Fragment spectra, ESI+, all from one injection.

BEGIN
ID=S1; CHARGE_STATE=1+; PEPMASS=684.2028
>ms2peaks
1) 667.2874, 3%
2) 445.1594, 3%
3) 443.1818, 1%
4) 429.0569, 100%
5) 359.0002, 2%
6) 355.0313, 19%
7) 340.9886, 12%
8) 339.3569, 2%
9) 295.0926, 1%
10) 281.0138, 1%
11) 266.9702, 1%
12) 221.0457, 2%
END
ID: Likely siloxane background ion. A better scan would help confirm this. Confidence 0.93. It comes off at 21.9 min.

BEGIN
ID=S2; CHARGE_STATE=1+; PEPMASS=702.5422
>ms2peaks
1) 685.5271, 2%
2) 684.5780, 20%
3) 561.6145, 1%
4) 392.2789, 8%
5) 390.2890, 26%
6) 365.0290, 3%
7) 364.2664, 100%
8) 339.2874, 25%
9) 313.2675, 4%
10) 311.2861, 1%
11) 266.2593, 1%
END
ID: Ion formula C39H77NO7P+; adduct and structure open. It comes off at 21.8 min.

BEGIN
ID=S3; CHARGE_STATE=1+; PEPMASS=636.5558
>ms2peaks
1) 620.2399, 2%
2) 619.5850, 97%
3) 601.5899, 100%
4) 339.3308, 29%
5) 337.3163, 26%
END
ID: Best ion formula, uncertain: C39H74NO5+. A better scan would help confirm this. Some main peaks are unassigned, so the spectrum may be mixed. It comes off at 22.5 min.

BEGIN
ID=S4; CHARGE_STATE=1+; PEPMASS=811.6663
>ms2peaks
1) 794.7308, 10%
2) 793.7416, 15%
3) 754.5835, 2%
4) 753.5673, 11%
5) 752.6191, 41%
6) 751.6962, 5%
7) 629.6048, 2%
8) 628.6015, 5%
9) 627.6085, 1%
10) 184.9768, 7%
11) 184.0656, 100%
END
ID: C47H92N2O6P+; most likely C47H91N2O6P as [M+H]+. No structure assigned. A better scan would help confirm this. Confidence 0.82. It comes off at 22.1 min.
Peak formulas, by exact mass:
- 628.6015 C42H78NO2+
- 752.6191 C44H85N2O5P+•

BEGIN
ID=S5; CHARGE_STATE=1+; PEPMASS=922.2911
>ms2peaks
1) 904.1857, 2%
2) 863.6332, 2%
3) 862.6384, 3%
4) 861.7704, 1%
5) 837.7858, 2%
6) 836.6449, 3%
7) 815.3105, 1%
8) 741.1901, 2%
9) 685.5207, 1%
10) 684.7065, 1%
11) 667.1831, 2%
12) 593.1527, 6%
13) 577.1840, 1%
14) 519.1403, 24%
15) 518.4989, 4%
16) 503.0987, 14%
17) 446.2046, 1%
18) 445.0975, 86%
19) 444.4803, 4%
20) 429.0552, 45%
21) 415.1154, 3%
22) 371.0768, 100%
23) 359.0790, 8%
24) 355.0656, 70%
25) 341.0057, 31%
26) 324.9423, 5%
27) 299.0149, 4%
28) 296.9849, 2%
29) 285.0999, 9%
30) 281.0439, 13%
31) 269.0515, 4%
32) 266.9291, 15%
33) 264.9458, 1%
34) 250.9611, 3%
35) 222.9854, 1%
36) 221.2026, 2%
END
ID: Likely siloxane background ion. A better scan would help confirm this. Confidence 0.93. It comes off at 22.3 min.

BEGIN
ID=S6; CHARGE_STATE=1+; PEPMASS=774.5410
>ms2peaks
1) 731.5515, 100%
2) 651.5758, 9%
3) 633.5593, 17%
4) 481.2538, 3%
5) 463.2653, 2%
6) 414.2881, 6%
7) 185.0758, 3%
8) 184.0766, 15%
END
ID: Best ion formula, uncertain: C43H78NNaO7P+. A better scan would help confirm this. Some main peaks are unassigned, so the spectrum may be mixed. It comes off at 21.9 min.

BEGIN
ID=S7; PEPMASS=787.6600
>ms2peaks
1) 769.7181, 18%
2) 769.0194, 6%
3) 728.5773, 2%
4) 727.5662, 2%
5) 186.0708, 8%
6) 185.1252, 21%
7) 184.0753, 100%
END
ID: A weak lead: SM 40:2;O2, C45H89N2O6P, [M+H]+. What was isolated is the M+2 isotope of that ion. Confidence 0.68. It comes off at 22.0 min.

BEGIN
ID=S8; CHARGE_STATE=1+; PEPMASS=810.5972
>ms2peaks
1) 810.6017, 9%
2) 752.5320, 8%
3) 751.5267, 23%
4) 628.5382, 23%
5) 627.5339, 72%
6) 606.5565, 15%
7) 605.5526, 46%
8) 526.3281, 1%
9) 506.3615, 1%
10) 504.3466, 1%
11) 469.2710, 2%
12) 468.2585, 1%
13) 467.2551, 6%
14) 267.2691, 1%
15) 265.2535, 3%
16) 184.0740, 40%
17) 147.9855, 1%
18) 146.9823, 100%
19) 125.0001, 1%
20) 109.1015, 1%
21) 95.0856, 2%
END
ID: Ion formula C44H86NNaO8P+; adduct and structure open. A better scan would help confirm this. Confidence 0.92. It comes off at 22.0 min.
Peak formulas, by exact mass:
- 146.9823 C2H5NaO4P+
- 467.2551 C23H41NaO6P+
- 605.5526 C39H73O4+
- 751.5267 C41H77NaO8P+ (loss of C3H9N)
- 810.6017 C44H86NNaO8P+ (precursor)

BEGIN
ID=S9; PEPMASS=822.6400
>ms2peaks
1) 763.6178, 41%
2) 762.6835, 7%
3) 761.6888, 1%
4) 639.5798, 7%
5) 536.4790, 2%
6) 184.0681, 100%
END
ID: Best ion formula, uncertain: C48H89NO7P+. A better scan would help confirm this. Some main peaks are unassigned, so the spectrum may be mixed. It comes off at 21.7 min.

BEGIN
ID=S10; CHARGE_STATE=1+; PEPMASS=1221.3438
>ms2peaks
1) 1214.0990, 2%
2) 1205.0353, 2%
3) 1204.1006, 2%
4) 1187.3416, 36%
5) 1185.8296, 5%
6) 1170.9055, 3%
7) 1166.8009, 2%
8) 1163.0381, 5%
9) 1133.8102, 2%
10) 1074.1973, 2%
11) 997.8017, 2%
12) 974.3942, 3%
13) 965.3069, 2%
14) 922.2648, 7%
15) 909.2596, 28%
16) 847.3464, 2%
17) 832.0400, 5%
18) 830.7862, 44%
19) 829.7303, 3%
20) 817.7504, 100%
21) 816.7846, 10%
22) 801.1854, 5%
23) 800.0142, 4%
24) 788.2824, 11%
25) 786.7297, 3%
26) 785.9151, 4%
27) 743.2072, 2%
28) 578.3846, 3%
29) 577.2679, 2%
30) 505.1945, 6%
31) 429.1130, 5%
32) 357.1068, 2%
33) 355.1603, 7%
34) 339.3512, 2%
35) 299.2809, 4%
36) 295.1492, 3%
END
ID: Best ion formula, uncertain: C62H61O26+. Some main peaks are unassigned, so the spectrum may be mixed. It comes off at 22.3 min.

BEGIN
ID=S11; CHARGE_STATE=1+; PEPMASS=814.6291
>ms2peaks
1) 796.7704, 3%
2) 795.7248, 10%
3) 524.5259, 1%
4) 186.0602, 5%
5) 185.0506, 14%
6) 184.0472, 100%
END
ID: Best ion formula, uncertain: C46H89NO8P+. A better scan would help confirm this. Some main peaks are unassigned, so the spectrum may be mixed. It comes off at 22.2 min.

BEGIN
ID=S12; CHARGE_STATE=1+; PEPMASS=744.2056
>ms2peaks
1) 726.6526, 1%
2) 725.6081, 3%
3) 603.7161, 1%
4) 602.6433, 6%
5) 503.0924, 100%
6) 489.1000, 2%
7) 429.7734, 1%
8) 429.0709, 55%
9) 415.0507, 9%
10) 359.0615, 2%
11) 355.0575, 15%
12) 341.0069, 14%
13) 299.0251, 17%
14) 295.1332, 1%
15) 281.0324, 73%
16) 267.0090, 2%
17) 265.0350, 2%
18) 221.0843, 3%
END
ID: Likely siloxane background ion. A better scan would help confirm this. Confidence 0.93. It comes off at 22.4 min.

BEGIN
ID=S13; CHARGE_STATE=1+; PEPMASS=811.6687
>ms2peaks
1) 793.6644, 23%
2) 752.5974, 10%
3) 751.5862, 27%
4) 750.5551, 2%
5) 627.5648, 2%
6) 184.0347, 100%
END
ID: Best ion formula, uncertain: C47H92N2O6P+. Some main peaks are unassigned, so the spectrum may be mixed. It comes off at 22.5 min.

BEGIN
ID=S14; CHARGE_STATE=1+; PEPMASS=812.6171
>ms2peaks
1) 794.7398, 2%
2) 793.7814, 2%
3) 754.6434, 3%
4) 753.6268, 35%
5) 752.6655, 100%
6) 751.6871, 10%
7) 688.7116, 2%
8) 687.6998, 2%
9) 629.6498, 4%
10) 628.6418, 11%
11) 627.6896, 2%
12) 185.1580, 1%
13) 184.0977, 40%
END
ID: Best ion formula, uncertain: C46H87NO8P+. A better scan would help confirm this. It comes off at 22.0 min.

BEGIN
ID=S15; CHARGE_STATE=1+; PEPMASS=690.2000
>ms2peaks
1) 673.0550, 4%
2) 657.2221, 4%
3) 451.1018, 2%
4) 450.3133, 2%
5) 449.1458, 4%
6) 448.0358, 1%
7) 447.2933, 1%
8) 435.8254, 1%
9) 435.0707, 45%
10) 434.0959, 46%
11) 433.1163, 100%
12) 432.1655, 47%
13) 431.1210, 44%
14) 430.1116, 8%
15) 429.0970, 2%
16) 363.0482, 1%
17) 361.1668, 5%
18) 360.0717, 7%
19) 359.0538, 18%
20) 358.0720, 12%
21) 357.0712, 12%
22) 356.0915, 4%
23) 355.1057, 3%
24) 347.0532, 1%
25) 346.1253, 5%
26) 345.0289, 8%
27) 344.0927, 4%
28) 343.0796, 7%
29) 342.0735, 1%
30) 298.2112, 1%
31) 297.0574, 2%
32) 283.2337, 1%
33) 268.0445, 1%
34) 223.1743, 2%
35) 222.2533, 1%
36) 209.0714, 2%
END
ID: Ranked ion formulas (unconfirmed): C30H37NNaO16+ 0.15. It comes off at 21.8 min.

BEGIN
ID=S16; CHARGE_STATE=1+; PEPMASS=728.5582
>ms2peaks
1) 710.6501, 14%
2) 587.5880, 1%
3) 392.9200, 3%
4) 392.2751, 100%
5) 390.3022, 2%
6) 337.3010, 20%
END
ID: Ion formula C41H79NO7P+; adduct and structure open. A better scan would help confirm this. It comes off at 22.2 min.

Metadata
Organism or sample type: Homo sapiens
Mass spectrometer: LTQ Velos ETD
Method: LC-MS/MS lipidomics, positive mode
Material: blood plasma
Project: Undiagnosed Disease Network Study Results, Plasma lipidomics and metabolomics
